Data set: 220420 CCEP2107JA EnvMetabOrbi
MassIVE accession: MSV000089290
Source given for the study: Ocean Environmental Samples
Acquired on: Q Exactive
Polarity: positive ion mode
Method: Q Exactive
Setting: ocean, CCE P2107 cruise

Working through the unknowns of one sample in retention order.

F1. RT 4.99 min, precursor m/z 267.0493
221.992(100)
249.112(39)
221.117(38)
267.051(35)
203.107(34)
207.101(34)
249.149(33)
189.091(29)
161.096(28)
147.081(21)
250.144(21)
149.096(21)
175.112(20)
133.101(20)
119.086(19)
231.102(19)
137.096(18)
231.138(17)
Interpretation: Precursor loses C2H7N to 221.992. Main product ions: 221.992 C10H9BrN+, 119.086 C9H11+. C12H16BrN2+; most likely C12H15BrN2 as [M+H]+. No structure assigned. Much of the strong signal is not assigned to this ion.

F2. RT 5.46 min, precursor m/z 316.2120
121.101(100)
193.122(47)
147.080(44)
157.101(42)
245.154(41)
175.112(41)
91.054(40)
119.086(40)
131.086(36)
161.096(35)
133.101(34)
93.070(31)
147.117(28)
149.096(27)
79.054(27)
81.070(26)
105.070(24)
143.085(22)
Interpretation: Ion formula probably C16H30NO5+. This spectrum alone may not be enough to confirm it. Estimated probability 0.69.

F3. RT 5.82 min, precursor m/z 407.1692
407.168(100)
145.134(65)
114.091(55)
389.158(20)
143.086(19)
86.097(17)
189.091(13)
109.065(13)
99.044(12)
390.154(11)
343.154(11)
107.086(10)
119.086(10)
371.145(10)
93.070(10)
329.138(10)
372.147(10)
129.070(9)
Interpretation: Likely metal adduct ion. Estimated probability 0.52.

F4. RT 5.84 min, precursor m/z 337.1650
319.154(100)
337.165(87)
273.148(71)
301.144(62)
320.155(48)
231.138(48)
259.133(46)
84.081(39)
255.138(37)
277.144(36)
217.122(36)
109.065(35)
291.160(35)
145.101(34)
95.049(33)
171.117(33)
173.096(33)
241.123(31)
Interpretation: Precursor loses H2O to 319.154, 2 H2O to 301.144, C2H4O2 to 277.144, CH2O2 + H2O to 273.148. By mass alone: 171.117 C13H15+, 109.065 C7H9O+, 95.049 C6H7O+, 84.081 C5H10N+.

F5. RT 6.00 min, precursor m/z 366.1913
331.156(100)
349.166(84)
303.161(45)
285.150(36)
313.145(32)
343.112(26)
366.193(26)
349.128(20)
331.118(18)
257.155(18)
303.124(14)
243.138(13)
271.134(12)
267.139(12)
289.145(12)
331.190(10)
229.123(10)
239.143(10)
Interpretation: Fragment formulas: 303.124 C17H19O5+, 285.150 C18H21O3+, 267.139 C18H19O2+, 257.155 C17H21O2+, 243.138 C16H19O2+, 229.123 C15H17O2+. C19H28NO6+; most likely C19H24O6 as [M+NH4]+. No structure assigned.

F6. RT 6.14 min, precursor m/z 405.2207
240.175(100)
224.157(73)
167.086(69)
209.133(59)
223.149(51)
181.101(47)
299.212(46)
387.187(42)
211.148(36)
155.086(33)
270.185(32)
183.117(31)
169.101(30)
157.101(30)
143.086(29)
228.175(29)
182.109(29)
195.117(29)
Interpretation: By mass alone: 169.101 C13H13+, 157.101 C12H13+, 155.086 C12H11+, 143.086 C11H11+. Candidate ion formulas, none certain: C22H33N2O3S+ 0.72. If right, neutral C22H32N2O3S, [M+H]+.

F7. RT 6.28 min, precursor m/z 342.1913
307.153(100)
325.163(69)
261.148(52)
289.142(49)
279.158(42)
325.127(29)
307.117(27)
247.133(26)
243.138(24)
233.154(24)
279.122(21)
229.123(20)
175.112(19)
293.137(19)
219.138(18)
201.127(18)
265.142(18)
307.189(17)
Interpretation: Assigned ions: 247.133 C15H19O3+, 243.138 C16H19O2+. C17H28NO6+; most likely C17H24O6 as [M+NH4]+. No structure assigned.

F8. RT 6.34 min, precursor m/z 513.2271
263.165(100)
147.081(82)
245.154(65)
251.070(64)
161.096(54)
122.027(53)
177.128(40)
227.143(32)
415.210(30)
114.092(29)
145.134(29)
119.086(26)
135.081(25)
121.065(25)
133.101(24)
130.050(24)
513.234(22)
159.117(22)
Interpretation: By mass alone: 159.117 C12H15+, 145.134 C7H17N2O+, 130.050 C5H8NO3+, 121.065 C8H9O+, 119.086 C9H11+, 114.092 C6H12NO+. Candidate ion formulas, none certain: C24H37N2O8S+ 0.19.

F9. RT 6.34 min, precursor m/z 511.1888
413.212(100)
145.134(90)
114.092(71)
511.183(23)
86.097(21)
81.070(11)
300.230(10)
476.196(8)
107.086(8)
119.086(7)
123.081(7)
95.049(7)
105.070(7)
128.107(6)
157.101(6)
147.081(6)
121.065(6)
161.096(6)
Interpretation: Precursor loses H3PO4 to 413.212. By mass alone: 145.134 C7H17N2O+, 123.081 C8H11O+, 119.086 C9H11+, 114.092 C6H12NO+, 107.086 C8H11+, 95.049 C6H7O+, 86.097 C5H12N+, 81.070 C6H9+.

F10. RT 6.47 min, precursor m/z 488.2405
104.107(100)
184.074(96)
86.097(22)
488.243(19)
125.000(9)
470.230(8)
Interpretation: Candidate ion formulas, none certain: C23H39NO8P+ 0.83; C28H35NNaO5+ 0.10. Under C23H39NO8P+: fragments: 470.230 C23H37NO7P+, 184.074 C5H15NO4P+, 125.000 C2H6O4P+, 104.107 C5H14NO+, 86.097 C5H12N+.

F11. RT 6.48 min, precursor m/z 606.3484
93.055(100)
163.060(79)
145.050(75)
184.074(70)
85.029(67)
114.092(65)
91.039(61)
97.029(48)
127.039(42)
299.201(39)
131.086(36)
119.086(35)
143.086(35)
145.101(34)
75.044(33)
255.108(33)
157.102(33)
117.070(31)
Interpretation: By mass alone: 163.060 C6H11O5+, 145.050 C6H9O4+, 127.039 C6H7O3+, 114.092 C6H12NO+, 97.029 C5H5O2+, 93.055 C3H9O3+, 91.039 C3H7O3+, 85.029 C4H5O2+.

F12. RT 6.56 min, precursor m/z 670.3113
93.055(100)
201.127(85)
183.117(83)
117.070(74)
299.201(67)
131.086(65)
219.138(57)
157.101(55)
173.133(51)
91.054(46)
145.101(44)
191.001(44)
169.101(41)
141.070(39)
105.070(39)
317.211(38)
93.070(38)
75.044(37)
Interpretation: By mass alone: 173.133 C13H17+, 169.101 C13H13+, 157.101 C12H13+, 141.070 C11H9+, 117.070 C9H9+, 105.070 C8H9+, 93.055 C3H9O3+, 91.054 C7H7+.

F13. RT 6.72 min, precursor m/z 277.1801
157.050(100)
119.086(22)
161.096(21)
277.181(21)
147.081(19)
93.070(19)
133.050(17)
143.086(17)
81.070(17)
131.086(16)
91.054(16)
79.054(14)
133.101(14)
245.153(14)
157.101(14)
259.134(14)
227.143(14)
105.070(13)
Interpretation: Precursor loses CH4O to 245.153. Assigned ions: 161.096 C11H13O+, 147.081 C10H11O+, 119.086 C9H11+, 93.070 C7H9+. The ion is C17H25O3+. Estimated probability 0.98.

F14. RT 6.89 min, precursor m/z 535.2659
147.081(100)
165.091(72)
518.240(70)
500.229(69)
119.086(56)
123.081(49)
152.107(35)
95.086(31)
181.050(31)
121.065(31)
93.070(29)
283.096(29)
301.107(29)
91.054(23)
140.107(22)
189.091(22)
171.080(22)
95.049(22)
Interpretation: Precursor loses NH3 to 518.240, H2O + NH3 to 500.229. Ion formula probably C27H39N2O9+. Another ion of the same compound would help confirm this. Estimated probability 0.81.

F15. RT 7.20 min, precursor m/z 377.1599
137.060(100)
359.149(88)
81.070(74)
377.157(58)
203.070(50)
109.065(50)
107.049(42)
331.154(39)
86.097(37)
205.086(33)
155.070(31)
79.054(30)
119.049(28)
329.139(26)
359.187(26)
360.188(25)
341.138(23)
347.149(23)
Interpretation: Precursor loses H2O to 359.149, CH2O to 347.149, 2 H2O to 341.138, CH2O2 to 331.154. By mass alone: 155.070 C8H11O3+, 137.060 C8H9O2+, 109.065 C7H9O+, 107.049 C7H7O+, 86.097 C5H12N+, 81.070 C6H9+, 79.054 C6H7+.
